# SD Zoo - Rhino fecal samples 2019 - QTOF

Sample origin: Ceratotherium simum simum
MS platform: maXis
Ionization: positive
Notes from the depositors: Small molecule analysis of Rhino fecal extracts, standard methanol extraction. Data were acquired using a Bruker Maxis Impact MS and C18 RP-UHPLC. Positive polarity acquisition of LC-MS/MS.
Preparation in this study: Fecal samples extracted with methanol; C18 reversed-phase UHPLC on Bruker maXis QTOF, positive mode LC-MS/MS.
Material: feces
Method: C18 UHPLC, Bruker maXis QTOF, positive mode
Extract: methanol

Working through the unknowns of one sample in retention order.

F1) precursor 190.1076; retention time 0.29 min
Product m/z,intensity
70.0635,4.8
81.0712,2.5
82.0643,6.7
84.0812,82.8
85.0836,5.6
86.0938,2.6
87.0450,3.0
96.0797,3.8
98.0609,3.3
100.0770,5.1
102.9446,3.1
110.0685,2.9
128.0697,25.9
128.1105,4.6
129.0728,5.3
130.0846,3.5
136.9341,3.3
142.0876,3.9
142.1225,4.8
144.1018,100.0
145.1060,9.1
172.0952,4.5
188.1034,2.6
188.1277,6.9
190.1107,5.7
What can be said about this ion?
Composition C8H16NO4+; not identified further. Likely class: Carboxylic acids and derivatives. This scan alone may not settle the call. Estimated probability 0.96.
Fragment ions: 144.1018 C7H14NO2+ (loss of CH2O2) | 84.0812 C5H10N+ (loss of C3H6O4)

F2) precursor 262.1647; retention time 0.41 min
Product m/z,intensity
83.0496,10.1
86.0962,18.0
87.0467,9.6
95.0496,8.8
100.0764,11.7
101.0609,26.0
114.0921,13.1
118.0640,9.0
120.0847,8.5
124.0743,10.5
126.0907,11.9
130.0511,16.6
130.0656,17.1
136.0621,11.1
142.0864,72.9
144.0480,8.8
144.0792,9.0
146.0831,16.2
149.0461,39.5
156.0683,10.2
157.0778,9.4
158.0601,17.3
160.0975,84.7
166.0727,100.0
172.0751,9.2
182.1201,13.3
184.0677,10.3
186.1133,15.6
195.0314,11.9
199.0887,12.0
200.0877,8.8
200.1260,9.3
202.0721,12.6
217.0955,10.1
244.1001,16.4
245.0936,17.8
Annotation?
Low-mass fragments fit 166.0727 C6H8N5O+, 160.0975 C7H14NO3+, 149.0461 C6H5N4O+, 142.0864 C7H12NO2+, 136.0621 C5H6N5+, 130.0656 C9H8N+, 114.0921 C6H12NO+, 100.0764 C5H10NO+, 86.0962 C5H12N+, 83.0496 C5H7O+. Often a marker: 130.0656 (indole methylene), 86.0962 (leucine or isoleucine immonium); isomers are possible.

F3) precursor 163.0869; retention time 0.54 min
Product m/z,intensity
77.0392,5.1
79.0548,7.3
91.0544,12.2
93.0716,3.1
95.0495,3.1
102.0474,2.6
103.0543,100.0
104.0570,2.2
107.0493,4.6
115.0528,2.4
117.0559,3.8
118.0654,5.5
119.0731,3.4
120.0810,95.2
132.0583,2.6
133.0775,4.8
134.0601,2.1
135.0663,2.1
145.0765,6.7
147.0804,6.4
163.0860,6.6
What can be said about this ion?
[M+H]+ of C9H10N2O, probably Aminorex, NC1=NCC(c2ccccc2)O1. Estimated probability 0.72.
Ranked candidates for C9H10N2O [M+H]+: Aminorex, NC1=NCC(c2ccccc2)O1 (0.72) | 4-phenyl-4,5-dihydro-1,3-oxazol-2-amine, NC1=NC(c2ccccc2)CO1 (0.04) | something else (0.24)
Fragment ions: 163.0860 C9H11N2O+ precursor | 145.0765 C9H9N2+ (loss of H2O) | 120.0810 C8H10N+ (loss of HNCO) | 118.0654 C8H8N+ (loss of CH3NO) | 107.0493 C7H7O+ (loss of C2H4N2) | 103.0543 C8H7+ (loss of CH4N2O) | 91.0544 C7H7+ benzyl/tropylium | 79.0548 C6H7+ (*c1ccccc1) | 77.0392 C6H5+ phenyl

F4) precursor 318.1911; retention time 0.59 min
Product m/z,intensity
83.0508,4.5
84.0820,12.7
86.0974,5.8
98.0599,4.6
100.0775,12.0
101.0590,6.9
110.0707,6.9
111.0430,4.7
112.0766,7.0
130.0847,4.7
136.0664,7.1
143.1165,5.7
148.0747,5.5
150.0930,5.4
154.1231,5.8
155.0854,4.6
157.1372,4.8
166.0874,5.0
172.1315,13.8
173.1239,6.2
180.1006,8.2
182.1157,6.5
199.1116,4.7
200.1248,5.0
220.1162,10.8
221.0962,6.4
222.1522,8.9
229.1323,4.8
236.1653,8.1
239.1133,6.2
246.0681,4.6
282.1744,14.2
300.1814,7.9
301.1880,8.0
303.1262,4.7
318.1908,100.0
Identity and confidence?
Ion formula probably C15H28NO6+. This scan alone may not settle the call.

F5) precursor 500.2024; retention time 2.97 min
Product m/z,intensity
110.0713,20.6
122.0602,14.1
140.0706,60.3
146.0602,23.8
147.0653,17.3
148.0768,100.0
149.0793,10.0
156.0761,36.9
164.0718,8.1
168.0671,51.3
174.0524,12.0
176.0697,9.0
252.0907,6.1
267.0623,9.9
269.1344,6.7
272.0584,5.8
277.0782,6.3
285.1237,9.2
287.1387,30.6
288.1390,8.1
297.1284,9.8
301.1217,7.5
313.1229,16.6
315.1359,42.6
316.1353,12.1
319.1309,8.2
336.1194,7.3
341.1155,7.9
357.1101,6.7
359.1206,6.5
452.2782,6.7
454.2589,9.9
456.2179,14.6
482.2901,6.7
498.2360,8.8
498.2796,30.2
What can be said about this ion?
Low-mass fragments fit 140.0706 C7H10NO2+, 122.0602 C7H8NO+, 110.0713 C5H8N3+. Often a marker: 110.0713 (histidine immonium); isomers are possible.

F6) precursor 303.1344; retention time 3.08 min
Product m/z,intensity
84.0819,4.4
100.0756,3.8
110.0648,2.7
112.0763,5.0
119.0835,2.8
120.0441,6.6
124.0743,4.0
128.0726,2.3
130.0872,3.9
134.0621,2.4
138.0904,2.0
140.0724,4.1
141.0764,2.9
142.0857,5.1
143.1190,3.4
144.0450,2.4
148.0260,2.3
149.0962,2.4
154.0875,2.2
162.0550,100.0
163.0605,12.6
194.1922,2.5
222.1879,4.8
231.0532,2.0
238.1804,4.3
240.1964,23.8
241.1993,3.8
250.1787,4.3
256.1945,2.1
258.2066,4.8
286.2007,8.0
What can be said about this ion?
C16H19N2O4+; most likely C16H18N2O4 as [M+H]+. No structure assigned. Estimated probability 0.80.
Fragment ions: 162.0550 C9H8NO2+ (loss of C7H11NO2) | 142.0857 C7H12NO2+ (loss of C9H7NO2) | 120.0441 C7H6NO+ (loss of C9H13NO3) | 112.0763 C6H10NO+ (loss of C10H9NO3) | 84.0819 C5H10N+

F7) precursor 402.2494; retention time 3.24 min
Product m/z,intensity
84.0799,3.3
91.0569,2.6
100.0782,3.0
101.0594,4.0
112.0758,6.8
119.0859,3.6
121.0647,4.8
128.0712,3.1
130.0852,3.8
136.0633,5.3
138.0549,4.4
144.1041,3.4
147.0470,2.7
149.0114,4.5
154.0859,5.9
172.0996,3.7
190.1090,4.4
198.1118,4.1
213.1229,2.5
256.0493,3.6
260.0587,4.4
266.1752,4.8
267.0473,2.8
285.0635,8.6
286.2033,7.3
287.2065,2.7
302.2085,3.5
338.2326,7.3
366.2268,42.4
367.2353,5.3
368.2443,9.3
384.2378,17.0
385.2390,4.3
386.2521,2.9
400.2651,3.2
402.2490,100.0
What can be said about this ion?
Ion formula probably C20H36NO7+.

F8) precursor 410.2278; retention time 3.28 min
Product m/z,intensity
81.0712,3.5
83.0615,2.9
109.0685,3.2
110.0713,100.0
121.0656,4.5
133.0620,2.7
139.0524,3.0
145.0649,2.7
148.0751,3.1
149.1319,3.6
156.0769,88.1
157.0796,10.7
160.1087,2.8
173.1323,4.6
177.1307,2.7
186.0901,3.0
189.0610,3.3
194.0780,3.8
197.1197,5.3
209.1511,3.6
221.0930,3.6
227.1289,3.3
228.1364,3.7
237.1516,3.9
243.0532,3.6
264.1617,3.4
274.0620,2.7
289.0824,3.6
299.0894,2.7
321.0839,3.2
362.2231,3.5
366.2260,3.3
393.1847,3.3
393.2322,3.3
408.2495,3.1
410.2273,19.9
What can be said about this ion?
Low-mass fragments fit 156.0769 C6H10N3O2+, 110.0713 C5H8N3+. Often a marker: 110.0713 (histidine immonium); isomers are possible.
